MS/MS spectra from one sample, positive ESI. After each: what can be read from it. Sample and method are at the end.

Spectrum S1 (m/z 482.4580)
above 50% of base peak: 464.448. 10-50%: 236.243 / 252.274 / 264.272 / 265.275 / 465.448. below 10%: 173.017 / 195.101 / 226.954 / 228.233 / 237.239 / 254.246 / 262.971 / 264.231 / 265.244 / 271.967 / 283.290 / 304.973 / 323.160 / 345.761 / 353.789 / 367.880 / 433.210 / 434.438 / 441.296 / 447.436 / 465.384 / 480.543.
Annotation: Best ion formula, uncertain: C30H60NO3+. Another ion of the same compound would help confirm this. Estimated probability 0.88. Observed at 521 s.
Peak assignments: m/z 464.448 C30H58NO2+ loss of H2O; m/z 434.438 C29H56NO+ loss of CH4O2; m/z 264.272 C18H34N+; m/z 264.231 C17H30NO+

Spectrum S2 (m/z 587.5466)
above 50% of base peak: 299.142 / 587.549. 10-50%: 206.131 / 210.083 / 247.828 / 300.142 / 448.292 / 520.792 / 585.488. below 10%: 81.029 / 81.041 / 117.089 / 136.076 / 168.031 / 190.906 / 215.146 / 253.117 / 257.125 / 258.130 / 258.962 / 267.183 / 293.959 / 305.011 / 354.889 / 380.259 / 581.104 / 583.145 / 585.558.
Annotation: Best ion formula, uncertain: C36H72N2NaO2+. Another ion of the same compound would help confirm this. Observed at 525 s.

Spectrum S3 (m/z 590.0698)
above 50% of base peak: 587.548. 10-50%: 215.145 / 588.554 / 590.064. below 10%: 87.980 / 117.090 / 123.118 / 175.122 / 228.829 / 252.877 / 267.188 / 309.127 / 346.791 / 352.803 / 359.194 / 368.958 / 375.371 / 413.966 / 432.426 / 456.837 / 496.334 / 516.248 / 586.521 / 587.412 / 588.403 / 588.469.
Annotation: Likely inorganic or metal-containing ion. A better scan would help confirm this. Estimated probability 0.77. Observed at 525 s.

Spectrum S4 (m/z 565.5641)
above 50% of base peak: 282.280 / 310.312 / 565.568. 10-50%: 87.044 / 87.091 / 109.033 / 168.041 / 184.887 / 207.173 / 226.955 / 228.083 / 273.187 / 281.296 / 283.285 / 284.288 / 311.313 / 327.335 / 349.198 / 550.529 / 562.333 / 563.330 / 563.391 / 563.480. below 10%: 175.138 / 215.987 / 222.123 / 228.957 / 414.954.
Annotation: Tentatively N-[2-(hexadecanoylamino)ethyl]octadecanamide, CCCCCCCCCCCCCCCCCC(=O)NCCNC(=O)CCCCCCCCCCCCCCC or a related isomer (C36H72N2O2, [M+H]+). A better scan would help confirm this. Estimated probability 0.69. Observed at 526 s.
Candidates for C36H72N2O2 [M+H]+, with the chance of each: N-[2-(hexadecanoylamino)ethyl]octadecanamide, CCCCCCCCCCCCCCCCCC(=O)NCCNC(=O)CCCCCCCCCCCCCCC 69%; not listed 31%
Peak assignments: m/z 565.568 C36H73N2O2+ (precursor); m/z 327.335 C20H43N2O+; m/z 310.312 C20H40NO+; m/z 282.280 C18H36NO+; m/z 281.296 C18H37N2+; m/z 207.173 C14H23O+; m/z 87.091 C4H11N2+; m/z 87.044 C4H7O2+

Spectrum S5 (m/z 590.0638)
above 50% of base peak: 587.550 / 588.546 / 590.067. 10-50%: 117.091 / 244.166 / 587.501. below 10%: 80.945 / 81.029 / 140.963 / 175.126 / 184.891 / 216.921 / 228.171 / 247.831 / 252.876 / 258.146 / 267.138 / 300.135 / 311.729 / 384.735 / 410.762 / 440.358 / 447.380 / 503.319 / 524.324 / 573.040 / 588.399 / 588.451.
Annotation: Likely inorganic or metal-containing ion. A better scan would help confirm this. Estimated probability 0.75. Observed at 526 s.

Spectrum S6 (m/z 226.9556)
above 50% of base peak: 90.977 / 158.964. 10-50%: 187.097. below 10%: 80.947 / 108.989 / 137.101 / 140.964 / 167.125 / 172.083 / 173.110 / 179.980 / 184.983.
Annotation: Likely inorganic or metal-containing ion. Estimated probability 0.80. Observed at 531 s.

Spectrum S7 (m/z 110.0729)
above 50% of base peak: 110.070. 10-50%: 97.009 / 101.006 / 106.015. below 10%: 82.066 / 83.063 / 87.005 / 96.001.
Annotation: Neutral losses: HCN to 83.063. Small ions: 82.066 C5H8N+. Observed at 532 s.

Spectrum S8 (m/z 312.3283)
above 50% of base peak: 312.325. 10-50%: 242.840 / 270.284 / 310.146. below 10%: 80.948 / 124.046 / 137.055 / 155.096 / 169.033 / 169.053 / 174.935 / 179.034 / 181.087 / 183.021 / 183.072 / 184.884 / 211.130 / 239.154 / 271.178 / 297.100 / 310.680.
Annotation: Best ion formula, uncertain: C20H42NO+. A better scan would help confirm this. Observed at 533 s.

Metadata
Source: Homo sapiens
Instrument: impact
Preparation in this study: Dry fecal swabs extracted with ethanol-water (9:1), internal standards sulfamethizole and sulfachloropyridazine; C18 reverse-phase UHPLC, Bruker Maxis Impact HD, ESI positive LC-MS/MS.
Extract: ethanol-water (9:1)
Method: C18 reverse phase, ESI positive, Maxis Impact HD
Time: day 0
Material: feces
Clinical group: healthy
Dataset: Malawi Legume Study
